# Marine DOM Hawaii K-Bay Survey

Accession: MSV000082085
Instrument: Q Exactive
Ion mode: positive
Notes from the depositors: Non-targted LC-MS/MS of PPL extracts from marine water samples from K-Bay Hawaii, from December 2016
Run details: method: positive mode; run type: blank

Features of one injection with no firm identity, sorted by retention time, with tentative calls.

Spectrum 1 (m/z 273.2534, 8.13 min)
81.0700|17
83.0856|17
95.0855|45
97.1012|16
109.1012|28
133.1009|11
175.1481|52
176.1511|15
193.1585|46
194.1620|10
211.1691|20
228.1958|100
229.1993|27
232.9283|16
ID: Losses from the precursor: C2H7N to 228.1958. Low-mass fragments fit 109.1012 C8H13+, 97.1012 C7H13+, 95.0855 C7H11+, 83.0856 C6H11+. Formula: undetermined. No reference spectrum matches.

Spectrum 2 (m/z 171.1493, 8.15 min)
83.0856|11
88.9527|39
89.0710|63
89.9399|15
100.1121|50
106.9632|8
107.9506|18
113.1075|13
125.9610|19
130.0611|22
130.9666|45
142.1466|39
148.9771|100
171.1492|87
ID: Likely formula C9H18N2O ([M+H]+, ion C9H19N2O+).

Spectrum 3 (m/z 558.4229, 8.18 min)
89.0597|4
99.0801|4 "C6H11O+"
101.0599|20 "C5H9O2+"
101.0962|3
115.0753|14 "C6H11O2+"
117.0910|100 "C6H13O2+"
133.0860|3
175.1327|46 "C9H19O3+"
233.1751|11 "C12H25O4+"
447.3446|5
ID: [M+NH4]+ of C27H56O10; best candidate, uncertain: PPG (9), CC(O)COC(C)COC(C)COC(C)COC(C)COC(C)COC(C)COC(C)COC(C)CO. Class: Organooxygen compounds.
Chance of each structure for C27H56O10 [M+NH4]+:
  PPG (9), CC(O)COC(C)COC(C)COC(C)COC(C)COC(C)COC(C)COC(C)COC(C)CO (0.66)
  other (0.34)

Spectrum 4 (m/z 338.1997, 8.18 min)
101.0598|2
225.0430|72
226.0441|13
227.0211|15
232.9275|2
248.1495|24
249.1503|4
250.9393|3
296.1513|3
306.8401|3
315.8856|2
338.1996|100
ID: Likely siloxane background ion.

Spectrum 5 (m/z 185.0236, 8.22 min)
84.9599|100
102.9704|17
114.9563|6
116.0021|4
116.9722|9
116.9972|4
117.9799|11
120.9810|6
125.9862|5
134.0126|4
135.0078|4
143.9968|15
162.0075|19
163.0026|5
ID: Probably not a sample metabolite as such: calcium adduct ion, CaC5H9N2O3+.

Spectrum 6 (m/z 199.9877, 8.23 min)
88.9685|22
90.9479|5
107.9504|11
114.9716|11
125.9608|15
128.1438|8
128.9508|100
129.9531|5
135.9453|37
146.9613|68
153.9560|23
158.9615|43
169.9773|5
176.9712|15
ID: Likely inorganic or metal-containing ion.

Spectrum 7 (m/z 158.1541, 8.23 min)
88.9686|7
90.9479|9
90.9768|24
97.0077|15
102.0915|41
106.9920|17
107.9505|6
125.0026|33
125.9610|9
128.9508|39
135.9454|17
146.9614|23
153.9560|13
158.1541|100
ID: Ion formula probably C9H20NO+. Much of the strong signal is not assigned to this ion.

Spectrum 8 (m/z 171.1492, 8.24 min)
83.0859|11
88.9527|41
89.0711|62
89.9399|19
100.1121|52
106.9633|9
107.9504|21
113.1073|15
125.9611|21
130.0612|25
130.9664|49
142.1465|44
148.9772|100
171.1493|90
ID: Likely formula C9H18N2O ([M+H]+, ion C9H19N2O+). Much of the strong signal is not assigned to this ion.

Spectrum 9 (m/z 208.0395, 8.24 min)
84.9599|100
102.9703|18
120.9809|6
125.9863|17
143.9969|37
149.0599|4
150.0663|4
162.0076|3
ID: Probably not a sample metabolite as such: calcium adduct ion, CaC7H10N3O2+.

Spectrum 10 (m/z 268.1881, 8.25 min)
250.1778|88 "C13H25NNaO2+"
251.1808|19
268.1881|100 "C13H27NNaO3+ (precursor)"
ID: Ion formula probably C13H27NNaO3+.

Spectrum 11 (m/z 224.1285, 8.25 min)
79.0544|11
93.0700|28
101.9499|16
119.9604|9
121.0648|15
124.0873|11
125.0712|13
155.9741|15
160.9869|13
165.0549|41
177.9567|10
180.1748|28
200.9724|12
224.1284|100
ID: Ion formula probably C12H18NO3+.

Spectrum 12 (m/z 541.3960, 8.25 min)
115.0753|5 "C6H11O2+"
117.0910|100 "C6H13O2+"
118.0947|4
175.1331|23 "C9H19O3+"
233.1743|6 "C12H25O4+"
447.3484|14
514.3930|4
ID: [M+H]+ of C27H56O10; best candidate, uncertain: PPG (9), CC(O)COC(C)COC(C)COC(C)COC(C)COC(C)COC(C)COC(C)COC(C)CO. Class: Organooxygen compounds.
Chance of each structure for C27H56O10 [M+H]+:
  PPG (9), CC(O)COC(C)COC(C)COC(C)COC(C)COC(C)COC(C)COC(C)COC(C)CO (0.66)
  other (0.34)

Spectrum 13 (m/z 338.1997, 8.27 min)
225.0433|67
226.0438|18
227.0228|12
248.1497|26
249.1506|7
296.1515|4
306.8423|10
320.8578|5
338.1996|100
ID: Likely siloxane background ion.

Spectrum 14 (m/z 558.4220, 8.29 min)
99.0805|4
101.0960|3
115.0754|10 "C6H11O2+"
117.0911|100 "C6H13O2+"
118.0944|6
175.1330|42 "C9H19O3+"
176.1366|4
233.1749|14 "C12H25O4+"
291.2164|3
447.3472|8
ID: [M+NH4]+ of C27H56O10; best candidate, uncertain: PPG (9), CC(O)COC(C)COC(C)COC(C)COC(C)COC(C)COC(C)COC(C)COC(C)CO. Class: Organooxygen compounds.
Chance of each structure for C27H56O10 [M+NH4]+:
  PPG (9), CC(O)COC(C)COC(C)COC(C)COC(C)COC(C)COC(C)COC(C)COC(C)CO (0.67)
  other (0.33)

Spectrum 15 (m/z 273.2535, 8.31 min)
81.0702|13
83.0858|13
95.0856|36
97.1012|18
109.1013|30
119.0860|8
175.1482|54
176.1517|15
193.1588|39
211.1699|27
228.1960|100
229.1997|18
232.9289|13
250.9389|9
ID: Losses from the precursor: C2H7N to 228.1960. Low-mass fragments fit 109.1013 C8H13+, 97.1012 C7H13+, 95.0856 C7H11+, 83.0858 C6H11+. Candidate ion formulas, none certain: C15H33N2O2+, score 0.11. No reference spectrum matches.

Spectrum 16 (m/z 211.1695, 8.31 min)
81.0700|33 "C6H9+"
83.0857|32 "C6H11+"
88.9527|100
91.0543|22 "C7H7+"
95.0856|73 "C7H11+"
97.1011|23 "C7H13+"
106.9633|18
109.1011|39 "C8H13+"
119.0857|26
133.1013|23 "C10H13+"
147.9898|40
151.1487|19 "C11H19+"
175.1485|39 "C13H19+"
211.1702|18 "C13H23O2+ (precursor)"
ID: Ion formula C13H23O2+; adduct and structure open.

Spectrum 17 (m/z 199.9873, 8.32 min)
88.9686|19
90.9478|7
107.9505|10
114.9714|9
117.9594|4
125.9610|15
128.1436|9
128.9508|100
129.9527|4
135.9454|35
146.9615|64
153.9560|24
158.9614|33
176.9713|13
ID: Likely inorganic or metal-containing ion.

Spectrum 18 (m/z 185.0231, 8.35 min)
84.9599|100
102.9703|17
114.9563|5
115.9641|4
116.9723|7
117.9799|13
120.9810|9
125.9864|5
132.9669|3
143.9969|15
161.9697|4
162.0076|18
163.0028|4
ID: Probably not a sample metabolite as such: calcium adduct ion, CaC5H9N2O3+.

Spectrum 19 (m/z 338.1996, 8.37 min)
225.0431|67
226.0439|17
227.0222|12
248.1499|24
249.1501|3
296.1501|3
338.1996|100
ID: Likely siloxane background ion.

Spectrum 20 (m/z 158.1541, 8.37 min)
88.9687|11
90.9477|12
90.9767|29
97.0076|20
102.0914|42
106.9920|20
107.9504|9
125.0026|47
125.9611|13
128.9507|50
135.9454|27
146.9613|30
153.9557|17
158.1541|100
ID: Ion formula probably C9H20NO+. Much of the strong signal is not assigned to this ion.

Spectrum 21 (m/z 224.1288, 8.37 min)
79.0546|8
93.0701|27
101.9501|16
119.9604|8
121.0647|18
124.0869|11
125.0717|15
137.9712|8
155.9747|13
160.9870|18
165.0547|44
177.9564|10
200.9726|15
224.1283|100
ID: Ion formula C12H18NO3+; adduct and structure open.

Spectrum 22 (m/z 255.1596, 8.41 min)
84.9599|16
95.0857|11 "C7H11+"
109.1012|23 "C8H13+"
139.0756|14 "C8H11O2+"
149.1330|11 "C11H17+"
151.1481|15 "C11H19+"
158.9281|16
176.9379|16
195.1380|100 "C12H19O2+"
196.1410|23
204.9334|22
232.9281|43
250.9384|24
255.1599|11 "C14H23O4+ (precursor)"
ID: Likely formula C14H22O4 ([M+H]+, ion C14H23O4+).

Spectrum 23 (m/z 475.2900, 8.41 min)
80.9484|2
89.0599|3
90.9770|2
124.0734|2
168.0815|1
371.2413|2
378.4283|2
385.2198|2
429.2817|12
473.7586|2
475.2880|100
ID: Low-mass fragments fit 168.0815 C12H10N+, 89.0599 C4H9O2+. Formula: undetermined. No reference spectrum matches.

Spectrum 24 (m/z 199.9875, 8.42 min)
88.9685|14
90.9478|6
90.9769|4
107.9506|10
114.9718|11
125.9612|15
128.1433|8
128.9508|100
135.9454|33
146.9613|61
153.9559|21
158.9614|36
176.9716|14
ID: Likely inorganic or metal-containing ion.

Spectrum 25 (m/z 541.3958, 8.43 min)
89.0598|5 "C4H9O2+"
97.0649|4 "C6H9O+"
99.0803|6 "C6H11O+"
115.0754|20 "C6H11O2+"
117.0911|100 "C6H13O2+"
157.1221|3
172.1955|3
175.1330|28 "C9H19O3+"
233.1747|5 "C12H25O4+"
447.3478|7
484.3647|4
ID: [M+H]+ of C27H56O10; best candidate, uncertain: PPG (9), CC(O)COC(C)COC(C)COC(C)COC(C)COC(C)COC(C)COC(C)COC(C)CO. Class: Organooxygen compounds.
Chance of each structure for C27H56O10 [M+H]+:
  PPG (9), CC(O)COC(C)COC(C)COC(C)COC(C)COC(C)COC(C)COC(C)COC(C)CO (0.67)
  other (0.33)

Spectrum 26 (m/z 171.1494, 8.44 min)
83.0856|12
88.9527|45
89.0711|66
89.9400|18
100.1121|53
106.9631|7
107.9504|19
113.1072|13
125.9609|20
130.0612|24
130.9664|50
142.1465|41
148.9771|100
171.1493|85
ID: Likely formula C9H18N2O ([M+H]+, ion C9H19N2O+). Much of the strong signal is not assigned to this ion.

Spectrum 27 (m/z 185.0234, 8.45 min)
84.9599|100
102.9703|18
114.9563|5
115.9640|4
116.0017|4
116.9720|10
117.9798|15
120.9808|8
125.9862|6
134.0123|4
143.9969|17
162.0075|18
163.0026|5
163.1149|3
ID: Probably not a sample metabolite as such: calcium adduct ion, CaC5H9N2O3+.

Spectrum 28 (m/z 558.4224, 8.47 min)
99.0804|6 "C6H11O+"
101.0598|3
101.0961|4 "C6H13O+"
115.0754|17 "C6H11O2+"
117.0911|100 "C6H13O2+"
118.0944|6
175.1330|45 "C9H19O3+"
176.1363|5
233.1750|21 "C12H25O4+"
291.2167|3
447.3478|9
ID: [M+NH4]+ of C27H56O10; best candidate, uncertain: PPG (9), CC(O)COC(C)COC(C)COC(C)COC(C)COC(C)COC(C)COC(C)COC(C)CO. Class: Organooxygen compounds.
Chance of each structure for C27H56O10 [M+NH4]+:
  PPG (9), CC(O)COC(C)COC(C)COC(C)COC(C)COC(C)COC(C)COC(C)COC(C)CO (0.67)
  other (0.33)

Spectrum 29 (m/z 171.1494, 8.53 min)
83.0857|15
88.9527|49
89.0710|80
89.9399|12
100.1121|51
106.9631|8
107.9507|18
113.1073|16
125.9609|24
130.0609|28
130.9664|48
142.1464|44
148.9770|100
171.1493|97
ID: Likely formula C9H18N2O ([M+H]+, ion C9H19N2O+).
